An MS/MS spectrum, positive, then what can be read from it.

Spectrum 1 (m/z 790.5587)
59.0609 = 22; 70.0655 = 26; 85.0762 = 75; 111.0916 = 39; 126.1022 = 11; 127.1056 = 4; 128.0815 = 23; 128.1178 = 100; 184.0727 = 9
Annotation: Best ion formula, uncertain: C42H81NO10P+. This scan alone may not settle the call. Some main peaks are unassigned, so the spectrum may be mixed. tR 1542 s.

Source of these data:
Organism or sample type: Pseudoalteromonas denitrificans
MS platform: Q Exactive Plus
Preparation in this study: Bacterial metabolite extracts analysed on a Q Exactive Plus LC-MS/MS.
This injection: setting: Wadden Sea isolate; material: bacterial metabolite extract
Study: microbeMASST submission MPI Bremen
Accession: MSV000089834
